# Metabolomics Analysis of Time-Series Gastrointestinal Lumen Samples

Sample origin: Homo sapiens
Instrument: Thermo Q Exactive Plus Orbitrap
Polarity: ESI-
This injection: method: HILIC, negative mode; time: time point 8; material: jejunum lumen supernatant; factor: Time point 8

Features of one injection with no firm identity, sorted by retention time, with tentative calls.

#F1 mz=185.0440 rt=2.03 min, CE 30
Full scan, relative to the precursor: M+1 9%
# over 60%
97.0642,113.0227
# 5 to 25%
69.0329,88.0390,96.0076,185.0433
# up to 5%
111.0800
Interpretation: Likely formula C8H10O5 ([M-H]-, ion C8H9O5-).
Structure candidates for C8H10O5 [M-H]-, most likely first: 3-(2,6-dioxooxan-3-yl)propanoic acid, O=C(O)CCC1CCC(=O)OC1=O: 0.15; not listed: 0.85

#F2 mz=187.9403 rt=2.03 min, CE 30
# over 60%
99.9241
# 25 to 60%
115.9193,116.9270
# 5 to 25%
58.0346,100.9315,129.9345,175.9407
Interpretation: Reads as inorganic or metal-containing ion.

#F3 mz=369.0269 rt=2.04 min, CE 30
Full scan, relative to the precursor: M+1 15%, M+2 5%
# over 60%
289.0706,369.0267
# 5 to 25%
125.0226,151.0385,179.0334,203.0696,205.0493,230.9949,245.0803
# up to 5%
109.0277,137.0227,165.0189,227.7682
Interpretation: Neutral losses: SO3 to 289.0706. Tentatively Catechin 3'-sulfate, O=S(=O)(O)Oc1cc(C2Oc3cc(O)cc(O)c3CC2O)ccc1O or a related isomer (C15H14O9S, [M-H]-). Likely class: Flavonoids.

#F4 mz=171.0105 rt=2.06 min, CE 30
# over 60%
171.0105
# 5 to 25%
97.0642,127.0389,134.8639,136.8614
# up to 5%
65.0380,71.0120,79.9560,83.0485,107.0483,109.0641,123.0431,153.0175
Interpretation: Composition C7H7O3S-; not identified further. A better scan would help confirm this. The spectrum may be mixed.

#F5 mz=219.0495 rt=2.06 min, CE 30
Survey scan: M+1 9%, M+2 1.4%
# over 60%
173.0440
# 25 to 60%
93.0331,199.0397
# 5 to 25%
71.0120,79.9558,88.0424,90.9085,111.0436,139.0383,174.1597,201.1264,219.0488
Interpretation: Neutral losses: CH2O2 to 173.0440. Ion formula probably C8H11O7-.

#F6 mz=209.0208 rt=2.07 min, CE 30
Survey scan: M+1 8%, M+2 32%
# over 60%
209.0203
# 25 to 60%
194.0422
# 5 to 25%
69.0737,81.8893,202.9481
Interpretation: Composition C7H10ClO5-; not identified further. Another ion of the same compound would help confirm this.

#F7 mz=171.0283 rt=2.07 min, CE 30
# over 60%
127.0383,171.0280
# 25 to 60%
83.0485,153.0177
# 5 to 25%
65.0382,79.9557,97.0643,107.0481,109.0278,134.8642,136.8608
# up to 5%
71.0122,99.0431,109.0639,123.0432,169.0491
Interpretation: Neutral losses: H2O to 153.0177, CO2 to 127.0383. Likely formula C7H8O5 ([M-H]-, ion C7H7O5-). The spectrum may be mixed.
Structure candidates for C7H8O5 [M-H]-, most likely first: 3,4,5-trihydroxycyclohexa-1,3-diene-1-carboxylic acid, O=C(O)C1=CC(O)=C(O)C(O)C1: 0.07; 3,4-dihydroxy-5-oxocyclohex-3-ene-1-carboxylic acid, O=C1CC(C(=O)O)CC(O)=C1O: 0.07; 3-dehydroshikimate, O=C(O)C1=CC(=O)C(O)C(O)C1: 0.05; not listed: 0.81

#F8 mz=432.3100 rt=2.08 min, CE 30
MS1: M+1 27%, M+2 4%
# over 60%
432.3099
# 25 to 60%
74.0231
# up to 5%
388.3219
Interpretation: Likely Glycolithocholic acid, CC(CCC(=O)NCC(=O)O)C1CCC2C3CCC4CC(O)CCC4(C)C3CCC12C (C26H43NO4, [M-H]-). Likely class: Steroids and steroid derivatives.
Structure candidates for C26H43NO4 [M-H]-, most likely first: Glycolithocholic acid, CC(CCC(=O)NCC(=O)O)C1CCC2C3CCC4CC(O)CCC4(C)C3CCC12C: 0.74; not listed: 0.26

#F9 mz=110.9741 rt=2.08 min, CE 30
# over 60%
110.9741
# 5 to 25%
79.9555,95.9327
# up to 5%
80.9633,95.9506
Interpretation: Likely Methyl bisulfate, COS(=O)(=O)O (CH4O4S, [M-H]-). Likely class: Organic sulfuric acids and derivatives. The spectrum may be mixed.
Structure candidates for CH4O4S [M-H]-, most likely first: Methyl bisulfate, COS(=O)(=O)O: 0.78; not listed: 0.22

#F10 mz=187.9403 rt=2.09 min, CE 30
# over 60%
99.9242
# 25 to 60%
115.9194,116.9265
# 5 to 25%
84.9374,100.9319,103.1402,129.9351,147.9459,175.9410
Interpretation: Reads as inorganic or metal-containing ion.

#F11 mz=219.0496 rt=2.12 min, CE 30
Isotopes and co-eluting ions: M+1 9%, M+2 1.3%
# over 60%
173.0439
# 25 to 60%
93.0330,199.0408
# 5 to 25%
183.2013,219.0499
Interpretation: Neutral losses: CH2O2 to 173.0439. Ion formula probably C8H11O7-.

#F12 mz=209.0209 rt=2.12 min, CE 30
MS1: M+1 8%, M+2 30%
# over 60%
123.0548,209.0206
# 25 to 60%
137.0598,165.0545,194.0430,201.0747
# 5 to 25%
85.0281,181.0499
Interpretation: Composition C7H10ClO5-; not identified further. Another ion of the same compound would help confirm this.

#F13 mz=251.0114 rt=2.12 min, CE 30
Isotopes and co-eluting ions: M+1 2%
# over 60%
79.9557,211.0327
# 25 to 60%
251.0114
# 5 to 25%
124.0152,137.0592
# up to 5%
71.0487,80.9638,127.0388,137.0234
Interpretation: Reads as multiply charged ion. Another ion of the same compound would help confirm this.

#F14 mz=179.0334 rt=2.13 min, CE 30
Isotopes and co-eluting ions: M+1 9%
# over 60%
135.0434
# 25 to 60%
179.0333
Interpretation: Neutral losses: CO2 to 135.0434. Likely formula C9H8O4 ([M-H]-, ion C9H7O4-). A better scan would help confirm this.
Structure candidates for C9H8O4 [M-H]-, most likely first: Caffeic acid, O=C(O)C=Cc1ccc(O)c(O)c1: 0.28; COC(=O)c1ccc(C(=O)O)cc1: 0.05; 2,3-Dihydroxycinnamic acid, O=C(O)C=Cc1cccc(O)c1O: 0.05; not listed: 0.62

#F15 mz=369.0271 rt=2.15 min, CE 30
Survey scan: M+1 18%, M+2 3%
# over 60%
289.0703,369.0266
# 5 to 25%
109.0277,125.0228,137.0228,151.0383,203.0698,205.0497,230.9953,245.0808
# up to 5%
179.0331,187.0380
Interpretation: Neutral losses: SO3 to 289.0703. Tentatively Catechin 3'-sulfate, O=S(=O)(O)Oc1cc(C2Oc3cc(O)cc(O)c3CC2O)ccc1O or a related isomer (C15H14O9S, [M-H]-). Likely class: Flavonoids.
